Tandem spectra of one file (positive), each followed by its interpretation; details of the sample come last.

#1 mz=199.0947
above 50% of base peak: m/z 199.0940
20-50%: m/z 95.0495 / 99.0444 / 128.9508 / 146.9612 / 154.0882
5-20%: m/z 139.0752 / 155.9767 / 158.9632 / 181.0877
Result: No confident formula. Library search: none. RT = 34 s

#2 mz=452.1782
above 50% of base peak: m/z 115.0392 [C5H7O3+] / 139.0407 / 141.0545 [C7H9O3+] / 271.1185 [C13H19O6+]
20-50%: m/z 85.0298 / 97.0299 / 109.0289 [C6H5O2+] / 123.0457 / 133.0496 [C5H9O4+] / 272.1227
Result: Tentative composition C18H30NO12+. Confidence 0.87. RT = 35 s

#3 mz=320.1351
above 50% of base peak: m/z 109.0287 [C6H5O2+] / 141.0545 [C7H9O3+]
20-50%: m/z 85.0289 [C4H5O2+]
5-20%: m/z 97.0297 / 125.0249 / 127.0406 / 142.0594 / 145.0513 / 157.0496 [C7H9O4+] / 173.1309
Result: Tentative composition C13H22NO8+. A better scan would help confirm this. Confidence 0.74. RT = 35 s

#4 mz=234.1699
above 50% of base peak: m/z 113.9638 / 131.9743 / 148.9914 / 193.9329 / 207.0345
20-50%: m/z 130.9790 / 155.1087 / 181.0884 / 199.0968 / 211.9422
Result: Tentative composition C11H24NO4+. A better scan would help confirm this. Much of the strong signal is not assigned to this ion. RT = 36 s

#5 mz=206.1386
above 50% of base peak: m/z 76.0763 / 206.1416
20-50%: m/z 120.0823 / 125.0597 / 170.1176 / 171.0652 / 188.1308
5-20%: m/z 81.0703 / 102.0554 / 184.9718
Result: Neutral losses: 2 H2O to 170.1176. Small ions: 102.0554 C4H8NO2+, 76.0763 C3H10NO+. No confident formula. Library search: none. RT = 37 s

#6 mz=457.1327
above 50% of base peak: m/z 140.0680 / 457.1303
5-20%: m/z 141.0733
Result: Tentative composition C18H26NaO12+. Another ion of the same compound would help confirm this. RT = 37 s

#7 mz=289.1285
above 50% of base peak: m/z 230.0808 [C13H12NO3+ (loss of CH5N3)] / 289.1286 [C14H17N4O3+ precursor]
20-50%: m/z 123.0441 [C7H7O2+] / 135.0440 [C8H7O2+] / 139.0389 [C7H7O3+]
5-20%: m/z 86.0977 / 151.0411 / 176.1207 / 212.0736 / 272.1540
Result: Likely formula C14H16N4O3 ([M+H]+, ion C14H17N4O3+). A better scan would help confirm this. Confidence 0.72. RT = 37 s

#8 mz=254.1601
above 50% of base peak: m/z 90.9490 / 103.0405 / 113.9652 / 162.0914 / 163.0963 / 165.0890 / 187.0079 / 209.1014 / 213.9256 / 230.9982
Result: Composition C10H24NO6+; not identified further. A better scan would help confirm this. Much of the strong signal is not assigned to this ion. RT = 38 s

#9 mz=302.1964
above 50% of base peak: m/z 102.0917 [C5H12NO+] / 151.0389 [C8H7O3+] / 202.1074 [C9H16NO4+] / 302.1957 [C15H28NO5+ precursor]
5-20%: m/z 123.0442 [C7H7O2+] / 123.1172 [C9H15+] / 137.0599 [C8H9O2+] / 145.0516 [C9H7NO+•] / 162.0758 [C6H12NO4+] / 203.0523
Result: Tentative composition C15H28NO5+. Confidence 0.56. RT = 38 s.
Structure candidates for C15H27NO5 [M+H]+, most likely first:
  CC1(C)CC(O)CC(C)(C)N1CCOC(=O)CCC(=O)O 0.22
  CC1(C)CC(O)CC(C)(C)N1CCOC(=O)CCOC=O 0.08
  other 0.70

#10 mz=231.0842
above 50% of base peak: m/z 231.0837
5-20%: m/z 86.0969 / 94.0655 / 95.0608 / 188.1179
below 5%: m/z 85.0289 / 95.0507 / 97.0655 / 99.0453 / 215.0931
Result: Small ions: 95.0608 C5H7N2+, 94.0655 C6H8N+. No confident formula. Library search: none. RT = 38 s

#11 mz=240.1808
above 50% of base peak: m/z 195.1227 [C8H19O5+ (loss of C2H7N)]
20-50%: m/z 89.0602 [C4H9O2+] / 133.0859
5-20%: m/z 107.0706 [C4H11O3+] / 177.1122 [C8H17O4+ (loss of C2H9NO)] / 196.1259
below 5%: m/z 151.0962 [C6H15O4+ (loss of C4H11NO)]
Result: [M+NH4]+ of C10H22O5, probably 3,6,9,12-Tetraoxatetradecan-1-ol, CCOCCOCCOCCOCCO. Confidence 0.73. RT = 39 s.
Structure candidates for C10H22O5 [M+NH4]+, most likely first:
  3,6,9,12-Tetraoxatetradecan-1-ol, CCOCCOCCOCCOCCO 0.73
  other 0.27

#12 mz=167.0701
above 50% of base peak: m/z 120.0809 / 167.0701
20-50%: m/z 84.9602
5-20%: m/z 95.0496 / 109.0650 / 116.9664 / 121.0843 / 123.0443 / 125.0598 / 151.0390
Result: Small ions: 125.0598 C7H9O2+, 123.0443 C7H7O2+, 109.0650 C7H9O+, 95.0496 C6H7O+. No confident formula. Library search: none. RT = 39 s

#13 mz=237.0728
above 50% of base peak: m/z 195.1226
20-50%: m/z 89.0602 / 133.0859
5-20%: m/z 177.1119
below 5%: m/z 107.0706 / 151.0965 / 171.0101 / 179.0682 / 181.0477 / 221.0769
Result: Tentative composition C10H14NaO5+. Another ion of the same compound would help confirm this. Much of the strong signal is not assigned to this ion. RT = 40 s

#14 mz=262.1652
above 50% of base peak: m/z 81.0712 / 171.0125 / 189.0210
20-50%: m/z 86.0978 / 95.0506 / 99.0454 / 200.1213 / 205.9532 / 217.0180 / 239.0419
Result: Tentative composition C12H24NO5+. A better scan would help confirm this. RT = 41 s

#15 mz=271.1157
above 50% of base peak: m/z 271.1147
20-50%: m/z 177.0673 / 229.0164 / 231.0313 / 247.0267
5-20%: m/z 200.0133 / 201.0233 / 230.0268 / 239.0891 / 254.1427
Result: Neutral losses: CH4O to 239.0891. No confident formula. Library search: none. RT = 41 s

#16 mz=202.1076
above 50% of base peak: m/z 86.0606 [C4H8NO+] / 86.0969 [C5H12N+] / 99.0444 [C5H7O2+] / 132.1020 [C6H14NO2+ (loss of C3H2O2)] / 156.1382
20-50%: m/z 101.0601 [C5H9O2+] / 109.0651 [C7H9O+ (loss of C2H7NO3)] / 111.0443 [C6H7O2+ (loss of C3H9NO2)] / 129.0547 [C6H9O3+ (loss of C3H7NO)] / 184.0966 [C9H14NO3+ (loss of H2O)]
Result: Composition C9H16NO4+; not identified further. Confidence 1.00. RT = 41 s

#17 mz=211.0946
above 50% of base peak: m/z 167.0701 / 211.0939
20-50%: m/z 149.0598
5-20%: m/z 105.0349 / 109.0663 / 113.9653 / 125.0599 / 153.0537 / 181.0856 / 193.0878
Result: Tentative composition C9H16NaO4+. A better scan would help confirm this. RT = 41 s

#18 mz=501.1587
above 50% of base peak: m/z 501.1574 [C20H30NaO13+ precursor]
5-20%: m/z 140.0682 / 317.0837 [C11H18NaO9+]
below 5%: m/z 137.0612 / 206.0576 [C11H10O4+•] / 207.0647 [C11H11O4+] / 318.0910 / 324.0024 / 369.1204 / 483.4078
Result: [M+Na]+ of C20H30O13; a weak lead is COc1cc(OC)c(OC2OC(COC3OCC(O)(CO)C3O)C(O)C(O)C2O)c(OC)c1 or something close to it. Confidence 0.51. RT = 42 s

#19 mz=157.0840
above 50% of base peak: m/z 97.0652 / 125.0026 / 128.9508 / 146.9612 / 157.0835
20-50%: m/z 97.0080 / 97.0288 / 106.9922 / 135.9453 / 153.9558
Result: Tentative composition C6H14NaO3+. The call may need more than this one scan. Much of the strong signal is not assigned to this ion. RT = 42 s

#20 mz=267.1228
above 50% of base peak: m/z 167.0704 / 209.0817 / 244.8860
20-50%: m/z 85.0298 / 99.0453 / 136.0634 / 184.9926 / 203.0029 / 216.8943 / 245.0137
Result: No confident formula. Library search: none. RT = 42 s

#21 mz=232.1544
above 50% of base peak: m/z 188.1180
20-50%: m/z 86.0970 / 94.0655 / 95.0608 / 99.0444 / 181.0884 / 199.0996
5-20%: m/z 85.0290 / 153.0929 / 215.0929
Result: Tentative composition C11H22NO4+. Much of the strong signal is not assigned to this ion. RT = 44 s

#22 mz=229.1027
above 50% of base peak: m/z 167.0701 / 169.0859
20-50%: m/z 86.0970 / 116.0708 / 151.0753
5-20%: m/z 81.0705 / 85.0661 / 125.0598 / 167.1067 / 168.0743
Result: Small ions: 116.0708 C5H10NO2+, 86.0970 C5H12N+, 81.0705 C6H9+. No confident formula. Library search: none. RT = 45 s

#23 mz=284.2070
above 50% of base peak: m/z 89.0602 [C4H9O2+] / 239.1487 [C10H23O6+ (loss of C2H7N)]
20-50%: m/z 133.0860 [C6H13O3+]
5-20%: m/z 151.0966 [C6H15O4+] / 177.1122 / 240.1518
below 5%: m/z 134.0911 / 195.1227
Result: Tentatively 3,6,9,12,15-Pentaoxaheptadecan-1-ol, CCOCCOCCOCCOCCOCCO (C12H26O6, [M+NH4]+). Confidence 0.55. RT = 45 s.
Structure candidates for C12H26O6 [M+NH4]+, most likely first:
  3,6,9,12,15-Pentaoxaheptadecan-1-ol, CCOCCOCCOCCOCCOCCO 0.55
  other 0.45

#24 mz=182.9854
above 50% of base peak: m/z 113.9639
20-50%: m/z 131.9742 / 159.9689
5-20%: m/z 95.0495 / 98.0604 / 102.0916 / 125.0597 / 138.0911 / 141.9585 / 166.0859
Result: Probably not a sample metabolite as such: iron adduct ion, FeC5H7N2O2+. A better scan would help confirm this. Confidence 0.92. RT = 45 s

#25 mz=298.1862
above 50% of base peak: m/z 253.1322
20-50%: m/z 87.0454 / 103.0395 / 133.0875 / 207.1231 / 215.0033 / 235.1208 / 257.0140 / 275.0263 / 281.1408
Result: Composition C12H28NO7+; not identified further. A better scan would help confirm this. RT = 46 s

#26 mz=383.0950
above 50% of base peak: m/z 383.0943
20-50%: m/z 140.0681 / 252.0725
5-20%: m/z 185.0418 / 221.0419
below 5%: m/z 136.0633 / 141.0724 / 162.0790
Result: Tentative composition C15H20NaO10+. RT = 47 s

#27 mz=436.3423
above 50% of base peak: m/z 149.0232 [C8H5O3+]
20-50%: m/z 167.0361
5-20%: m/z 140.0697 / 150.0274 / 306.1580 / 369.1215
below 5%: m/z 123.0445 [C7H7O2+] / 203.0733 / 384.1976 / 395.8649
Result: Likely formula C26H42O4 ([M+NH4]+, ion C26H46NO4+). Confidence 0.82. RT = 48 s.
Structure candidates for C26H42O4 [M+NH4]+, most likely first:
  Dinonyl phthalate, CCCCCCCCCOC(=O)c1ccccc1C(=O)OCCCCCCCCC 0.10
  dinonan-2-yl benzene-1,3-dicarboxylate, CCCCCCCC(C)OC(=O)c1cccc(C(=O)OC(C)CCCCCCC)c1 0.03
  Di(2,6-dimethyl-4-heptyl) phthalate, CC(C)CC(CC(C)C)OC(=O)c1ccccc1C(=O)OC(CC(C)C)CC(C)C 0.03
  other 0.84

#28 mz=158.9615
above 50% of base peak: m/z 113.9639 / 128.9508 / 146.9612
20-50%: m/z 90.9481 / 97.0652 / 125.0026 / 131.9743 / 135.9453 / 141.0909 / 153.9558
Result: Likely inorganic or metal-containing ion. Confidence 0.80. RT = 50 s

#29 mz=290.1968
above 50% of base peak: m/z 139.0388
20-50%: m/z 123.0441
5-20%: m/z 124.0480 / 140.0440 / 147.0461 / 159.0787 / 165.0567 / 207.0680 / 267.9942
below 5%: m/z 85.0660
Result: No confident formula. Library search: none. RT = 51 s

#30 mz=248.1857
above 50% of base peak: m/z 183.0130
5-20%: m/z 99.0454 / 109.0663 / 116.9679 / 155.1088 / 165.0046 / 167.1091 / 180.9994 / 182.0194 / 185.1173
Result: Tentative composition C12H26NO4+. A better scan would help confirm this. Much of the strong signal is not assigned to this ion. RT = 52 s

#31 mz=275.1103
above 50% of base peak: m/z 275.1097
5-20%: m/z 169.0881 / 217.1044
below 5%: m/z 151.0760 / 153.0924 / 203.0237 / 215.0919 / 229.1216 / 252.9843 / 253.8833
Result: Tentative composition C10H20NaO7+. A better scan would help confirm this. RT = 52 s

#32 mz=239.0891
above 50% of base peak: m/z 89.0602 [C4H9O2+]
20-50%: m/z 133.0859 [C6H13O3+] / 239.0886 [C10H16NaO5+ precursor]
5-20%: m/z 90.0635 / 195.1227
below 5%: m/z 134.0887 / 151.0960 / 154.9996 / 177.1126 / 217.9607
Result: Likely formula C10H16O5 ([M+Na]+, ion C10H16NaO5+). A better scan would help confirm this. Confidence 0.77. RT = 53 s

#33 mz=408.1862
above 50% of base peak: m/z 167.0701 [C9H11O3+]
5-20%: m/z 168.0735 / 211.0962 [C11H15O4+] / 229.1067 [C11H17O5+]
below 5%: m/z 140.0699 / 181.0886 / 193.0886
Result: [M+NH4]+ of C17H26O10; a weak lead is COc1cc(CC(O)CO)cc(OC)c1OC1OC(CO)C(O)C(O)C1O or something close to it. Confidence 0.53. RT = 54 s.
Structure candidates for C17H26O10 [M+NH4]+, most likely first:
  COc1cc(CC(O)CO)cc(OC)c1OC1OC(CO)C(O)C(O)C1O 0.53
  Todatriol glucoside, COc1cc(CC(O)COC2OC(CO)C(O)C(O)C2O)cc(O)c1OC 0.10
  COc1cc(CC(O)COC2OC(CO)C(O)C(O)C2O)cc(OC)c1O 0.06
  other 0.31

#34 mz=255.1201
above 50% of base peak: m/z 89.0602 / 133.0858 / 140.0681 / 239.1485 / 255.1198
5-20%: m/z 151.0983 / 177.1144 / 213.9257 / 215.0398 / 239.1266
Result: Tentative composition C11H20NaO5+. Another ion of the same compound would help confirm this. RT = 55 s

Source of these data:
Listed for the study as a whole: Homo sapiens, environmental samples
Acquired on: Orbitrap (Q-Exactive)
Preparation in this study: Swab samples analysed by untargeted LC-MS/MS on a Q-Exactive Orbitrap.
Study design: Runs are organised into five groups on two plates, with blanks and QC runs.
Material: swab
